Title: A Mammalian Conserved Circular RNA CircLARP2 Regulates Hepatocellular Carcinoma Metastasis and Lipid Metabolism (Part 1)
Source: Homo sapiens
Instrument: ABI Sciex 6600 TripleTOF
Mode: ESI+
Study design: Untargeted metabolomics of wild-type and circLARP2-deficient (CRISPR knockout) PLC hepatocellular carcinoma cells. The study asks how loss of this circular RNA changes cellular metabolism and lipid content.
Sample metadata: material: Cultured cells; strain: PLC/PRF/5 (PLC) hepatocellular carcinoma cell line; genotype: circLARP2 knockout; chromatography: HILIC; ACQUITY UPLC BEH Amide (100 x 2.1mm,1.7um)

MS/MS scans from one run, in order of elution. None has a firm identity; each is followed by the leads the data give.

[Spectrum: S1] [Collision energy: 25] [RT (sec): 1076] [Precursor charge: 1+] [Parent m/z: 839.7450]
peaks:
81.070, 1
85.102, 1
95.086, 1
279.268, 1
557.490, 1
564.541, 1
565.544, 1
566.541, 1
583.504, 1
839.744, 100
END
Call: Best ion formula, uncertain: C53H100NaO5+.
Peaks:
839.744 C53H100NaO5+ precursor
557.490 C35H66NaO3+
279.268 C19H35O+
95.086 C7H11+
85.102 C6H13+
81.070 C6H9+

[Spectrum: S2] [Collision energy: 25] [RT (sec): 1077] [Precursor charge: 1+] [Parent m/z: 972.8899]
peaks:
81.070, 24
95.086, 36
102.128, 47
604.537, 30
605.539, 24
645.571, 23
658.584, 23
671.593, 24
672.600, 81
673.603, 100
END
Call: Best ion formula, uncertain: C62H118NO6+. A better scan would help confirm this. Estimated probability 0.85.
Peaks:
673.603 C43H79NO4+•
645.571 C41H75NO4+•
605.539 C38H71NO4+•
95.086 C7H11+
81.070 C6H9+

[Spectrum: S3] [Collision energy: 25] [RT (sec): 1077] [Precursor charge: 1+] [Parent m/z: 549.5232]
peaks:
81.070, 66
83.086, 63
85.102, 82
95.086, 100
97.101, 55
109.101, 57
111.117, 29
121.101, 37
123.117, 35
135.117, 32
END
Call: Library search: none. Candidate ion formulas, none certain: C36H69O3+, score 0.92. Under C36H69O3+: fragments: 135.117 C10H15+, 123.117 C9H15+, 121.101 C9H13+, 111.117 C8H15+, 109.101 C8H13+, 97.101 C7H13+, 95.086 C7H11+, 85.102 C6H13+, 83.086 C6H11+, 81.070 C6H9+. The spectrum may be mixed.

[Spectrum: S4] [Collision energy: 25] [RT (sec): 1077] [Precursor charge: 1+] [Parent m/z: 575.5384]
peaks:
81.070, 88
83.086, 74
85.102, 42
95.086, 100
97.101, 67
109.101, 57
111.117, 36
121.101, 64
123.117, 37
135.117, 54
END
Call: Best ion formula, uncertain: C38H71O3+. Estimated probability 0.52. The spectrum may be mixed.
Peaks:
135.117 C10H15+
123.117 C9H15+
121.101 C9H13+
111.117 C8H15+
109.101 C8H13+
97.101 C7H13+
95.086 C7H11+
85.102 C6H13+
83.086 C6H11+
81.070 C6H9+

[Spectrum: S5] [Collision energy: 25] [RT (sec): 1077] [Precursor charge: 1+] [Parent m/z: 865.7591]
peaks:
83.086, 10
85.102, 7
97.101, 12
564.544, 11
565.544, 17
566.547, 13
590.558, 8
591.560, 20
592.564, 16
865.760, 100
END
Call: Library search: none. No confident formula. By mass alone: 97.101 C7H13+, 85.102 C6H13+, 83.086 C6H11+. The spectrum may be mixed.

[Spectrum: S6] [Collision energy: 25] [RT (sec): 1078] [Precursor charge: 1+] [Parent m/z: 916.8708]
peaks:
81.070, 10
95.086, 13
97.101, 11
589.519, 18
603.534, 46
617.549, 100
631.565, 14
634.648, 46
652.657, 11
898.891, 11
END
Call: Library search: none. No confident formula. By mass alone: 97.101 C7H13+, 95.086 C7H11+, 81.070 C6H9+.

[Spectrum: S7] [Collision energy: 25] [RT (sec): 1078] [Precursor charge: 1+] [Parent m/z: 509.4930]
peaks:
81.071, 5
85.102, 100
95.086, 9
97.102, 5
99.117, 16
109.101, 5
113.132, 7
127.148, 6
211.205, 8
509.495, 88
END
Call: Best ion formula, uncertain: C33H65O3+.
Peaks:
509.495 C33H65O3+ precursor
211.205 C14H27O+
127.148 C9H19+
113.132 C8H17+
109.101 C8H13+
99.117 C7H15+
97.102 C7H13+
95.086 C7H11+
85.102 C6H13+
81.071 C6H9+

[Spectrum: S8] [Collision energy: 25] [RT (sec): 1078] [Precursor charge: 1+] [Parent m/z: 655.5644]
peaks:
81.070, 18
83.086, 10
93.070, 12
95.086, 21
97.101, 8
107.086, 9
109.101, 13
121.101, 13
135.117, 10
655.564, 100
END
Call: Best ion formula, uncertain: C43H75O4+. Estimated probability 0.87.
Peaks:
655.564 C43H75O4+ precursor
135.117 C10H15+
121.101 C9H13+
109.101 C8H13+
107.086 C8H11+
97.101 C7H13+
95.086 C7H11+
93.070 C7H9+
83.086 C6H11+
81.070 C6H9+

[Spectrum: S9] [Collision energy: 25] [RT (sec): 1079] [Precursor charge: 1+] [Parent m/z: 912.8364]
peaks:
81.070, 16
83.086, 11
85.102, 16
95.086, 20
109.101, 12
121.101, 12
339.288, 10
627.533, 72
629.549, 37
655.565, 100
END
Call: Best ion formula, uncertain: C59H110NO5+.
Peaks:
655.565 C43H75O4+
629.549 C41H73O4+
627.533 C41H71O4+
121.101 C9H13+
109.101 C8H13+
95.086 C7H11+
85.102 C6H13+
83.086 C6H11+
81.070 C6H9+

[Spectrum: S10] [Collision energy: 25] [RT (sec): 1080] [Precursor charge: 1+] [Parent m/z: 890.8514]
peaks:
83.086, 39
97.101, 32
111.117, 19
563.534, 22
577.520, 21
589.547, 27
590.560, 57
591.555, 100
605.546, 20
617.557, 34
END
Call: Best ion formula, uncertain: C57H112NO5+.

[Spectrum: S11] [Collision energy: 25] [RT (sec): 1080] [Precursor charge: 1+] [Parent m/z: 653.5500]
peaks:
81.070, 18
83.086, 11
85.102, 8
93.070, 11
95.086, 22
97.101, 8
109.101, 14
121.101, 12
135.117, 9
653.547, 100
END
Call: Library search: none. No confident formula. By mass alone: 135.117 C10H15+, 121.101 C9H13+, 109.101 C8H13+, 97.101 C7H13+, 95.086 C7H11+, 93.070 C7H9+, 85.102 C6H13+, 83.086 C6H11+, 81.070 C6H9+.

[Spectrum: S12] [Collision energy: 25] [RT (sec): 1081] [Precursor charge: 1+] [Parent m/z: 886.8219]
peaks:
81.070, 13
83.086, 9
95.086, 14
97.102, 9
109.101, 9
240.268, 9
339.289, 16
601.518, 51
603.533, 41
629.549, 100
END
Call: Likely formula C57H104O5 ([M+NH4]+, ion C57H108NO5+). Estimated probability 0.85.
Peaks:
629.549 C41H73O4+
603.533 C39H71O4+
601.518 C39H69O4+
339.289 C21H39O3+
240.268 C16H34N+
109.101 C8H13+
97.102 C7H13+
95.086 C7H11+
83.086 C6H11+
81.070 C6H9+

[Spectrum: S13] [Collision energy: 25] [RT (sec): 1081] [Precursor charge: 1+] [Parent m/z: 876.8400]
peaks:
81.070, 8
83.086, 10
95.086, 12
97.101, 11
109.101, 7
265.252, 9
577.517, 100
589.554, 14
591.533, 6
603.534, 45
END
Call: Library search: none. No confident formula. By mass alone: 109.101 C8H13+, 97.101 C7H13+, 95.086 C7H11+, 83.086 C6H11+, 81.070 C6H9+. The spectrum may be mixed.

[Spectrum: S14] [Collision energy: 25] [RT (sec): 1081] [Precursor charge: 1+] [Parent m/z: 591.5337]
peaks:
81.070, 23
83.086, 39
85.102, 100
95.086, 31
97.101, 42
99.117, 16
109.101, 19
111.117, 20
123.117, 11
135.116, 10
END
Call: Likely formula C38H72O5 ([M+H-H2O]+, ion C38H71O4+). Class: Glycerolipids. Estimated probability 0.90. The spectrum may be mixed.
Peaks:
135.116 C10H15+
123.117 C9H15+
111.117 C8H15+
109.101 C8H13+
99.117 C7H15+
97.101 C7H13+
95.086 C7H11+
85.102 C6H13+
83.086 C6H11+
81.070 C6H9+

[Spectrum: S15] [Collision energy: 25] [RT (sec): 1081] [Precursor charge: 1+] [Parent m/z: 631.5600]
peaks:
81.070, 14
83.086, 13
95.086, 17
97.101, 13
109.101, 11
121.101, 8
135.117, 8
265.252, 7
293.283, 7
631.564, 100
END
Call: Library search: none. Candidate ion formulas, none certain: C36H75N2O6+, score 0.27. By mass alone: 135.117 C10H15+, 121.101 C9H13+, 109.101 C8H13+, 97.101 C7H13+, 95.086 C7H11+, 83.086 C6H11+, 81.070 C6H9+.

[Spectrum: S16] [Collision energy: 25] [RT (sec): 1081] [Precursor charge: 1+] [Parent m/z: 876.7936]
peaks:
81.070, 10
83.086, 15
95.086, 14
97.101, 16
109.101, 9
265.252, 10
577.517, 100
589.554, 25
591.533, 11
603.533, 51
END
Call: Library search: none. No confident formula. By mass alone: 109.101 C8H13+, 97.101 C7H13+, 95.086 C7H11+, 83.086 C6H11+, 81.070 C6H9+. The spectrum may be mixed.

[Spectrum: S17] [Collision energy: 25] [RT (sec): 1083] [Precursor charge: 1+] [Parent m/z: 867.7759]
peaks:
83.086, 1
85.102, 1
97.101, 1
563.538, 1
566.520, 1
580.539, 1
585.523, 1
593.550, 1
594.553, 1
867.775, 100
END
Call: Best ion formula, uncertain: C55H104NaO5+.
Peaks:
867.775 C55H104NaO5+ precursor
563.538 C35H72NaO3+
97.101 C7H13+
85.102 C6H13+
83.086 C6H11+

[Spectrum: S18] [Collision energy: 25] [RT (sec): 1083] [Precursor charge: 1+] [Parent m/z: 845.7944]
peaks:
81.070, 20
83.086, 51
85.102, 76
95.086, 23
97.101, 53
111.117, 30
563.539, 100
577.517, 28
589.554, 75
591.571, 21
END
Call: Likely formula C55H104O5 ([M+H]+, ion C55H105O5+). Estimated probability 0.80.
Peaks:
591.571 C39H75O3+
563.539 C37H71O3+
111.117 C8H15+
97.101 C7H13+
95.086 C7H11+
85.102 C6H13+
83.086 C6H11+
81.070 C6H9+

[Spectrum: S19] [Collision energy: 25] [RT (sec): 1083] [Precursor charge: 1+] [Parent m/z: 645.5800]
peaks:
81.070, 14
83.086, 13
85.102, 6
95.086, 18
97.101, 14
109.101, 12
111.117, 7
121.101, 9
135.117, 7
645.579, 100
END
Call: Best ion formula, uncertain: C42H77O4+. Class: Glycerolipids. Estimated probability 0.88.
Peaks:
645.579 C42H77O4+ precursor
135.117 C10H15+
121.101 C9H13+
111.117 C8H15+
109.101 C8H13+
97.101 C7H13+
95.086 C7H11+
85.102 C6H13+
83.086 C6H11+
81.070 C6H9+

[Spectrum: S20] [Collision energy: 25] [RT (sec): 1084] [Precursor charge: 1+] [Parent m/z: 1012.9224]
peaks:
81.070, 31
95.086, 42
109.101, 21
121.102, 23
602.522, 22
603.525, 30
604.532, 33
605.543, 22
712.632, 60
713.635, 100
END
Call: The ion is C65H122NO6+.

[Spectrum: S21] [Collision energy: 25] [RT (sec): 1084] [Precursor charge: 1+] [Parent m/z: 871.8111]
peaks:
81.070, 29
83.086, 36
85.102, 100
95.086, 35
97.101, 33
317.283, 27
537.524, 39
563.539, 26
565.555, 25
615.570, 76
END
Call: Likely formula C57H106O5 ([M+H]+, ion C57H107O5+). Class: Glycerolipids. Estimated probability 0.92.
Peaks:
615.570 C41H75O3+
565.555 C37H73O3+
563.539 C37H71O3+
537.524 C35H69O3+
97.101 C7H13+
95.086 C7H11+
85.102 C6H13+
83.086 C6H11+
81.070 C6H9+

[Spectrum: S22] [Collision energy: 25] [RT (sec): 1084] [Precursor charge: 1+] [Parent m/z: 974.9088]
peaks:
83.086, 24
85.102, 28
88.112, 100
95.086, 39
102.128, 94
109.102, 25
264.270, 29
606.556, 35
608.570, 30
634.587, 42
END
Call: The ion is C62H120NO6+. A better scan would help confirm this. Estimated probability 0.95.
Peaks:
109.102 C8H13+
95.086 C7H11+
85.102 C6H13+
83.086 C6H11+

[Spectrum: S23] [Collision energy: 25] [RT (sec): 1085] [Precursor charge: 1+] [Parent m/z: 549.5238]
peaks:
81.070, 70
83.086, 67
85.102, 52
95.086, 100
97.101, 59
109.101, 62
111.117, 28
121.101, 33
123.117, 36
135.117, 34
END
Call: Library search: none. Candidate ion formulas, none certain: C36H69O3+, score 0.86. Under C36H69O3+: assigned ions: 135.117 C10H15+, 123.117 C9H15+, 121.101 C9H13+, 111.117 C8H15+, 109.101 C8H13+, 97.101 C7H13+, 95.086 C7H11+, 85.102 C6H13+, 83.086 C6H11+, 81.070 C6H9+. The spectrum may be mixed.

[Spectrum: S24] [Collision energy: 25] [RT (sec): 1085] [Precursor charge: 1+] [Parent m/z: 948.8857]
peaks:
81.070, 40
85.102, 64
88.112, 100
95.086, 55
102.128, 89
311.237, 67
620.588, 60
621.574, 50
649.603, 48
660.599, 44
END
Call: Best ion formula, uncertain: C60H116NO6+. What was isolated is the M+2 isotope of that ion. Estimated probability 0.57.

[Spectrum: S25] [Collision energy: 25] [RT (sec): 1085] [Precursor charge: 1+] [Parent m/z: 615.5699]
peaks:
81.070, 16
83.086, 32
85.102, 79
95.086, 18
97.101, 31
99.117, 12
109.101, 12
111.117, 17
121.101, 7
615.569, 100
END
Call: Best ion formula, uncertain: C41H75O3+. Estimated probability 0.71.
Peaks:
615.569 C41H75O3+ precursor
121.101 C9H13+
111.117 C8H15+
109.101 C8H13+
99.117 C7H15+
97.101 C7H13+
95.086 C7H11+
85.102 C6H13+
83.086 C6H11+
81.070 C6H9+

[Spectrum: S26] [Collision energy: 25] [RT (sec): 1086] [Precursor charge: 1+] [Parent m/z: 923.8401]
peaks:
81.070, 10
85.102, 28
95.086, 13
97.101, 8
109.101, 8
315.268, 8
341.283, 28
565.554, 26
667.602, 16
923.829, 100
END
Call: Best ion formula, uncertain: C61H111O5+. This ion alone may not settle the call. Estimated probability 0.75.
Peaks:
667.602 C45H79O3+
565.554 C37H73O3+
315.268 C22H35O+
109.101 C8H13+
97.101 C7H13+
95.086 C7H11+
85.102 C6H13+
81.070 C6H9+

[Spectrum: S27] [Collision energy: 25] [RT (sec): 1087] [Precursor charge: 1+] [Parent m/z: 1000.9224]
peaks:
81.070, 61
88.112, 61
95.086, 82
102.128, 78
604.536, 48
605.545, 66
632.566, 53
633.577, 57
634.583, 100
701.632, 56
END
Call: The ion is C64H122NO6+. A better scan would help confirm this. Estimated probability 0.93.
Peaks:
701.632 C45H83NO4+•
95.086 C7H11+
81.070 C6H9+

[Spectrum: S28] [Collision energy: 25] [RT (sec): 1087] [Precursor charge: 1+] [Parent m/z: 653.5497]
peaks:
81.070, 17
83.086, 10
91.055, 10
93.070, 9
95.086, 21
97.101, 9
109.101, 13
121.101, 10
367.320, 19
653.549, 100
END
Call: Best ion formula, uncertain: C43H73O4+. Estimated probability 0.88.
Peaks:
653.549 C43H73O4+ precursor
367.320 C23H43O3+
121.101 C9H13+
109.101 C8H13+
97.101 C7H13+
95.086 C7H11+
93.070 C7H9+
91.055 C7H7+
83.086 C6H11+
81.070 C6H9+

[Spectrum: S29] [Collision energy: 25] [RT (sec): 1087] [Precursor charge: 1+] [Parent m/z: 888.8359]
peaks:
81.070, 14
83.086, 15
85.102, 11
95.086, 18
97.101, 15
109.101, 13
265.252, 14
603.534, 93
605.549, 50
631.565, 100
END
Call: Best ion formula, uncertain: C57H110NO5+. Estimated probability 0.71.
Peaks:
631.565 C41H75O4+
605.549 C39H73O4+
603.534 C39H71O4+
109.101 C8H13+
97.101 C7H13+
95.086 C7H11+
85.102 C6H13+
83.086 C6H11+
81.070 C6H9+

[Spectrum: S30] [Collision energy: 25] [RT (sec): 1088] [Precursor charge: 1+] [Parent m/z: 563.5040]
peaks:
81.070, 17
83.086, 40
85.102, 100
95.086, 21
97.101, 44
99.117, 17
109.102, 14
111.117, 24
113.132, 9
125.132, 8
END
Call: Likely formula C36H68O5 ([M+H-H2O]+, ion C36H67O4+). Class: Glycerolipids. Estimated probability 0.89. The spectrum may be mixed.
Peaks:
125.132 C9H17+
113.132 C8H17+
111.117 C8H15+
109.102 C8H13+
99.117 C7H15+
97.101 C7H13+
95.086 C7H11+
85.102 C6H13+
83.086 C6H11+
81.070 C6H9+
